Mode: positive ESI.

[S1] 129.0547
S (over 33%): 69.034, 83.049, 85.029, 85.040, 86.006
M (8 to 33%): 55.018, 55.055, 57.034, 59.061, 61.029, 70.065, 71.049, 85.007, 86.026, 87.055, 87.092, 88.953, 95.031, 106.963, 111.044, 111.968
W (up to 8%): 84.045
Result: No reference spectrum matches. No confident formula. Precursor loses H2O to 111.044, CH2O2 to 83.049, C2H4O2 to 69.034, C2H2O3 to 55.055. Low-mass fragments fit 87.055 C3H7N2O+, 85.040 C3H5N2O+, 85.029 C4H5O2+, 84.045 C4H6NO+, 61.029 C2H5O2+, 59.061 C2H7N2+, 57.034 C3H5O+, 55.055 C4H7+, 55.018 C3H3O+. Eluted at 3.3 min.

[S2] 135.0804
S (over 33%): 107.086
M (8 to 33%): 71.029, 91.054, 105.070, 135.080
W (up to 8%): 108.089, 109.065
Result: Likely formula C9H10O ([M+H]+, ion C9H11O+). Class: Benzene and substituted derivatives. Estimated probability 0.87. Eluted at 3.3 min.
Fragment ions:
- 135.080 C9H11O+ precursor
- 109.065 C7H9O+ loss of C2H2
- 107.086 C8H11+ loss of CO
- 105.070 C8H9+ loss of CH2O
- 91.054 C7H7+ loss of C2H4O
Candidates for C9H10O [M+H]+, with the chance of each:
- 3,4-Dimethylbenzaldehyde, Cc1ccc(C=O)cc1C 0.15
- 2,4-Dimethylbenzaldehyde, Cc1ccc(C=O)c(C)c1 0.07
- 3,5-Dimethylbenzaldehyde, Cc1cc(C)cc(C=O)c1 0.04
- other 0.74

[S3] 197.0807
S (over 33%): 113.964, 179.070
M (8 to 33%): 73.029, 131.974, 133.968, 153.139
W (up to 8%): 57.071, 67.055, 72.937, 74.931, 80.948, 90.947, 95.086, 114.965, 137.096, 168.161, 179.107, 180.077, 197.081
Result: Likely formula C10H12O4 ([M+H]+, ion C10H13O4+). Estimated probability 0.90. Eluted at 3.4 min.
Fragment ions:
- 197.081 C10H13O4+ precursor
- 179.070 C10H11O3+ loss of H2O
- 95.086 C7H11+
- 73.029 C3H5O2+
- 67.055 C5H7+
- 57.071 C4H9+

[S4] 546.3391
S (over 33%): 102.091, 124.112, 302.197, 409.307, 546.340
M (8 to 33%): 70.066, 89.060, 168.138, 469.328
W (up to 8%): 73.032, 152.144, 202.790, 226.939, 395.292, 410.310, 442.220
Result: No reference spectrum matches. Candidate ion formulas, none certain: C27H52N3O4S2+, score 0.10. Low-mass fragments fit 152.144 C10H18N+, 124.112 C8H14N+, 89.060 C4H9O2+, 70.066 C4H8N+. Commonly read as 70.066 (proline immonium), though other structures fit. Eluted at 3.4 min.

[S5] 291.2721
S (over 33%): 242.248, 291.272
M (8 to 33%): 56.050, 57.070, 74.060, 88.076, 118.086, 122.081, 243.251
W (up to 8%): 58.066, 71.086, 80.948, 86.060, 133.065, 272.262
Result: Ion formula probably C16H36NO3+. The selected precursor is its M+1 isotope peak. Estimated probability 0.88. Eluted at 3.6 min.

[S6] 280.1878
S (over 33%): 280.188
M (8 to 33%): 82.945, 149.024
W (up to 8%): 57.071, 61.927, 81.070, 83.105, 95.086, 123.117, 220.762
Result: Ion formula probably C14H27NNaO3+. Another ion of the same compound would help confirm this. Eluted at 3.6 min.

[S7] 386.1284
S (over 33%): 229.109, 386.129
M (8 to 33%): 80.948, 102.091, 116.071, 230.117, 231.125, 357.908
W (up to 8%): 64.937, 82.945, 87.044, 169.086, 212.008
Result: Likely formula C18H19N5O3S ([M+H]+, ion C18H20N5O3S+). This scan alone may not settle the call. Estimated probability 0.92. Eluted at 3.6 min.
Fragment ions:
- 386.129 C18H20N5O3S+ precursor
- 231.125 C12H15N4O+
- 229.109 C12H13N4O+
- 169.086 C9H13O3+
- 116.071 C5H10NO2+
- 102.091 C5H12NO+
- 87.044 C4H7O2+

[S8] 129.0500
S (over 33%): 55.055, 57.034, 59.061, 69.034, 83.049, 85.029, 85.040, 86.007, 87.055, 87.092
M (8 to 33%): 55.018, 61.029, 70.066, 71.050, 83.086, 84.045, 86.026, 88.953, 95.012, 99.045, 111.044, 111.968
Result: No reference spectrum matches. No confident formula. Low-mass fragments fit 70.066 C4H8N+, 61.029 C2H5O2+, 59.061 C2H7N2+, 55.055 C4H7+. Commonly read as 70.066 (proline immonium), though other structures fit. Eluted at 3.9 min.

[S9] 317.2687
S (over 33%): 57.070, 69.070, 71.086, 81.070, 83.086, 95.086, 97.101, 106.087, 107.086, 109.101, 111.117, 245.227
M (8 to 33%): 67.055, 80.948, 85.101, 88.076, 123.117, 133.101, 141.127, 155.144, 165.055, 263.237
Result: Likely 9,10-Dihydroxystearic acid, CCCCCCCCC(O)C(O)CCCCCCCC(=O)O or a close isomer (C18H36O4, [M+H]+). Class: Fatty Acyls. Estimated probability 0.79. Eluted at 4.1 min.
Fragment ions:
- 263.237 C18H31O+ loss of 3 H2O
- 245.227 C18H29+ loss of H8O4
- 155.144 C10H19O+
- 141.127 C9H17O+
- 133.101 C10H13+
- 123.117 C9H15+
- 111.117 C8H15+
- 109.101 C8H13+
- 107.086 C8H11+
- 97.101 C7H13+
- 95.086 C7H11+
- 85.101 C6H13+
- 83.086 C6H11+
- 81.070 C6H9+
- 71.086 C5H11+
- 69.070 C5H9+
- 67.055 C5H7+
- 57.070 C4H9+

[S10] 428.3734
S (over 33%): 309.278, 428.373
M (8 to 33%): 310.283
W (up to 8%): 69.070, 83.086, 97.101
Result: Tentatively CCCCCCCCC=CCCCCCCCC(=O)OCC[N+](C)(CCO)CCO or a related isomer (C25H50NO4, [M]+). Estimated probability 0.56. Eluted at 4.8 min.
Fragment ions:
- 428.373 C25H50NO4+ precursor
- 309.278 C20H37O2+
- 97.101 C7H13+
- 83.086 C6H11+
- 69.070 C5H9+
Candidates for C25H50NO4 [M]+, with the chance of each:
- CCCCCCCCC=CCCCCCCCC(=O)OCC[N+](C)(CCO)CCO 0.56
- other 0.44

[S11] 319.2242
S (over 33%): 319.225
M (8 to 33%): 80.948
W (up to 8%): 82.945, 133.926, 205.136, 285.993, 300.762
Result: Composition C18H32NaO3+; not identified further. Another ion of the same compound would help confirm this. Eluted at 5.1 min.

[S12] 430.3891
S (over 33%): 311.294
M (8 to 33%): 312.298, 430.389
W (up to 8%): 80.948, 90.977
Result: Tentatively bis(2-hydroxyethyl)-methyl-(2-octadecanoyloxyethyl)azanium, CCCCCCCCCCCCCCCCCC(=O)OCC[N+](C)(CCO)CCO or a related isomer (C25H52NO4, [M]+). Estimated probability 0.60. Eluted at 5.3 min.
Fragment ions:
- 430.389 C25H52NO4+ precursor
- 311.294 C20H39O2+
Candidates, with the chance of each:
- bis(2-hydroxyethyl)-methyl-(2-octadecanoyloxyethyl)azanium, CCCCCCCCCCCCCCCCCC(=O)OCC[N+](C)(CCO)CCO as [M]+ 0.60
- 2-(2-prop-2-enoxyethoxy)ethyl octadecanoate, C=CCOCCOCCOC(=O)CCCCCCCCCCCCCCCCC as [M+NH4]+ 0.04
- 2-[2-[2-(methylamino)ethoxy]ethoxy]ethyl octadecanoate, CCCCCCCCCCCCCCCCCC(=O)OCCOCCOCCNC as [M+H]+ 0.03
- other 0.33

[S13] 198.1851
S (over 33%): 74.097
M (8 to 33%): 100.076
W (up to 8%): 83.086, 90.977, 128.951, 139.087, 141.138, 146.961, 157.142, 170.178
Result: Ion formula probably C12H24NO+. This spectrum alone may not be enough to confirm it. Estimated probability 0.83. Eluted at 5.6 min.
Fragment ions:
- 100.076 C5H10NO+ loss of C7H14
- 83.086 C6H11+
- 74.097 C4H12N+

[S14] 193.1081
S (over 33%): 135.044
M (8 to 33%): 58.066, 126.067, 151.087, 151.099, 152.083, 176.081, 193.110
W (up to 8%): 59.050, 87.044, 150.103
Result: Ion formula probably C9H13N4O+. Another ion of the same compound would help confirm this. Eluted at 5.8 min.

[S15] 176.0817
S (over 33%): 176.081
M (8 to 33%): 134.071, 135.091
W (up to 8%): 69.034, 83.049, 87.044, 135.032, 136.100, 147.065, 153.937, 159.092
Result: Ion formula probably C9H10N3O+. Eluted at 6.0 min.

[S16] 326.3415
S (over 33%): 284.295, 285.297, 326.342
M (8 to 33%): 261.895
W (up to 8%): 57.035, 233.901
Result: Likely formula C21H43NO ([M+H]+, ion C21H44NO+). Estimated probability 0.87. Eluted at 6.1 min.
Fragment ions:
- 326.342 C21H44NO+ precursor
- 284.295 C18H38NO+ loss of C3H6

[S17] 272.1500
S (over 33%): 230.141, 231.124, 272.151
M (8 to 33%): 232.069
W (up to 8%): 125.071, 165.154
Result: Ion formula probably C14H18N5O+. Another ion of the same compound would help confirm this. Estimated probability 0.81. Eluted at 7.3 min.
Fragment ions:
- 272.151 C14H18N5O+ precursor
- 231.124 C12H15N4O+ loss of C2H3N
- 230.141 C12H16N5+ loss of C2H2O
- 125.071 C6H9N2O+

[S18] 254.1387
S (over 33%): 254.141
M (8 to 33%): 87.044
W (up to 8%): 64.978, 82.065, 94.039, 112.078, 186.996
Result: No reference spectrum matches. Candidate ion formulas, none certain: C13H20NO4+, score 0.22. Low-mass fragments fit 87.044 C4H7O2+, 82.065 C5H8N+. Eluted at 7.8 min.

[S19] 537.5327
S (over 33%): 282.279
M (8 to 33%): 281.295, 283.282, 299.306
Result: Tentatively N-[2-(hexadecanoylamino)ethyl]hexadecanamide, CCCCCCCCCCCCCCCC(=O)NCCNC(=O)CCCCCCCCCCCCCCC or a related isomer (C34H68N2O2, [M+H]+). Class: Fatty Acyls. Estimated probability 0.68. Eluted at 8.1 min.
Fragment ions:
- 299.306 C18H39N2O+
- 282.279 C18H36NO+
- 281.295 C18H37N2+
Candidates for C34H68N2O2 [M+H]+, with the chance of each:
- N-[2-(hexadecanoylamino)ethyl]hexadecanamide, CCCCCCCCCCCCCCCC(=O)NCCNC(=O)CCCCCCCCCCCCCCC 0.68
- other 0.32

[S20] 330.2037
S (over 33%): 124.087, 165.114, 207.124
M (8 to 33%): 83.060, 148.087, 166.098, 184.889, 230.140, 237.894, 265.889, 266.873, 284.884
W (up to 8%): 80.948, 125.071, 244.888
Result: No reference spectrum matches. Candidate ion formulas, none certain: C16H24N7O+, score 0.10. Low-mass fragments fit 83.060 C4H7N2+. Eluted at 8.2 min.

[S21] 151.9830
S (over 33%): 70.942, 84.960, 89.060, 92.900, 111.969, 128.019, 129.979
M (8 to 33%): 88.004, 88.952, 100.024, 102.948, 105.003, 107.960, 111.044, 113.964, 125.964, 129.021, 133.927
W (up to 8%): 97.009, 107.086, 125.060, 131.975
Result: Reads as inorganic or metal-containing ion. Estimated probability 0.80. Eluted at 9.1 min.

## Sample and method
Source given for the study: environmental samples
MS platform: Q Exactive
Preparation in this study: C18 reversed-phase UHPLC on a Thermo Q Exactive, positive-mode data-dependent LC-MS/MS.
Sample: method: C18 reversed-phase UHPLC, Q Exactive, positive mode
Title: EMP 500 Metabolomics
